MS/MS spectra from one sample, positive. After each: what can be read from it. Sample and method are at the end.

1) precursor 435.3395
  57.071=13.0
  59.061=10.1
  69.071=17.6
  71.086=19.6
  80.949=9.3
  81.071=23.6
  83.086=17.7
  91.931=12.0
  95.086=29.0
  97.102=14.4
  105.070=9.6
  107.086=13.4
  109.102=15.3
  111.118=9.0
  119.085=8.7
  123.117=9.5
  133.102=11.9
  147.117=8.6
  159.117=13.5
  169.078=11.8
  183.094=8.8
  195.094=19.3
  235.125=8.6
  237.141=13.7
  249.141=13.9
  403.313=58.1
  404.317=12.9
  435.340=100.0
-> Candidate ion formulas, none certain: C29H43N2O+, score 0.13. Losses from the precursor: CH4O to 403.313. Low-mass fragments fit 133.102 C10H13+, 111.118 C8H15+, 109.102 C8H13+, 107.086 C8H11+, 105.070 C8H9+, 97.102 C7H13+, 95.086 C7H11+, 83.086 C6H11+, 81.071 C6H9+, 71.086 C5H11+, 69.071 C5H9+, 59.061 C2H7N2+, 57.071 C4H9+. It comes off at 17.1 min.

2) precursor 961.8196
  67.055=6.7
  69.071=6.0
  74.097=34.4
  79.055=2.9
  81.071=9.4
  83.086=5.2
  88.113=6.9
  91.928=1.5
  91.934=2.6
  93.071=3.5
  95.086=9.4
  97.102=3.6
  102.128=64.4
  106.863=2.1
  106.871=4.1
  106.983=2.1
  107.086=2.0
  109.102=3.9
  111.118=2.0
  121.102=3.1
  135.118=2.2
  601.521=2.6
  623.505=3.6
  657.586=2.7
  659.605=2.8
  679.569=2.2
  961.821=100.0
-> Composition C61H110NaO6+; not identified further. It comes off at 17.1 min.

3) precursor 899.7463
  67.055=19.9 = C5H7+
  69.071=15.5 = C5H9+
  71.086=2.8 = C5H11+
  79.055=3.1 = C6H7+
  81.071=33.0 = C6H9+
  83.086=6.4 = C6H11+
  85.102=3.8 = C6H13+
  91.932=25.4
  93.070=9.8 = C7H9+
  95.086=24.9 = C7H11+
  97.102=4.6 = C7H13+
  99.973=2.7
  107.086=4.3 = C8H11+
  109.102=12.2 = C8H13+
  121.101=4.8 = C9H13+
  123.117=3.4 = C9H15+
  135.117=10.0 = C10H15+
  137.133=2.8 = C10H17+
  184.074=4.3
  303.823=2.7
  599.501=12.6
  600.508=5.8
  601.519=38.8 = C39H69O4+
  602.519=11.6
  603.532=21.2
  610.894=2.9
  879.030=3.3
  899.746=100.0 = precursor
-> Ion formula probably C55H104KO6+. It comes off at 17.1 min.

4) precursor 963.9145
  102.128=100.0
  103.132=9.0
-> Ion formula probably C61H120NO6+. What was isolated is the M+1 isotope of that ion. Estimated probability 0.74. It comes off at 17.1 min.

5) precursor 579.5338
  55.055=3.3 = C4H7+
  57.071=42.7 = C4H9+
  59.061=21.3
  67.055=10.0 = C5H7+
  69.071=7.0 = C5H9+
  71.086=35.3 = C5H11+
  81.071=18.4 = C6H9+
  83.086=4.6 = C6H11+
  84.887=4.3
  85.102=26.3 = C6H13+
  88.113=8.2
  91.929=4.8
  95.086=28.1 = C7H11+
  97.102=7.0 = C7H13+
  102.129=9.0
  109.102=8.1 = C8H13+
  142.813=4.6
  142.995=3.9
  301.143=19.3
  457.225=4.5
  460.394=4.8
  468.247=4.6
  576.163=5.0
  579.534=100.0 = precursor
-> Ion formula probably C37H71O4+. It comes off at 17.2 min.

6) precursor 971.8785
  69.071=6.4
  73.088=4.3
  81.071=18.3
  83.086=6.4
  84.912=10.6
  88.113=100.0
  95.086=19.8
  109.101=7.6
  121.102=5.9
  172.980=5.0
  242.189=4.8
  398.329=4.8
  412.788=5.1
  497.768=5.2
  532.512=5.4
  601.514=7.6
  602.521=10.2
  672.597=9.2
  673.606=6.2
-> Ion formula probably C62H116NO6+. Class: Glycerolipids. What was isolated is the M+1 isotope of that ion. Estimated probability 0.89. It comes off at 17.2 min.

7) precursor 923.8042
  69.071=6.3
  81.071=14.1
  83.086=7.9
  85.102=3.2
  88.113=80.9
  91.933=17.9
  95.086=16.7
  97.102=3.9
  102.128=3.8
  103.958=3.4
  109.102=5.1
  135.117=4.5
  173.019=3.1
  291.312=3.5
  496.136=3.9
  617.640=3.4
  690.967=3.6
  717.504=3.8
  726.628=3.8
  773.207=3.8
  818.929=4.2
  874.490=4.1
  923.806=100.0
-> Ion formula probably C58H108NaO6+. This scan alone may not settle the call. It comes off at 17.3 min.

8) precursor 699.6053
  57.935=2.6
  59.061=4.1
  73.029=8.2 = C3H5O2+
  88.113=4.0
  91.932=7.8
  303.230=17.7 = C18H32NaO2+
  331.033=3.6
  699.606=100.0 = precursor
-> Likely formula C47H80O2 ([M+Na]+, ion C47H80NaO2+). Class: Steroids and steroid derivatives. This scan alone may not settle the call. Estimated probability 0.90. It comes off at 17.3 min.
Candidates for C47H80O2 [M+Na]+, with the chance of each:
- SE 29:1/18:2, CCCCCC=CCC=CCCCCCCCC(=O)OC1CCC2(C)C(=CCC3C2CCC2(C)C(C(C)CCC(CC)C(C)C)CCC32)C1, p=0.29
- CCCCCC=CCC=CCCCCCCCC(=O)OC1CCC2(C)C3CCC4(C)C(CCC4C(C)CCC(C)C(C)C)C3=CCC2C1C (in silico), p=0.04
- something else, p=0.67

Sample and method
Sample origin: Homo sapiens
Acquired on: Q-Exactive
Preparation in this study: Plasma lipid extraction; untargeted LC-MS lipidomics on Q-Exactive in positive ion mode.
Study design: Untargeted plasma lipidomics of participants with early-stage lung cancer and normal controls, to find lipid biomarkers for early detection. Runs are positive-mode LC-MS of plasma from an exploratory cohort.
Material: plasma
Clinical group: normal control
Method: positive mode LC-MS, Q-Exactive
Project: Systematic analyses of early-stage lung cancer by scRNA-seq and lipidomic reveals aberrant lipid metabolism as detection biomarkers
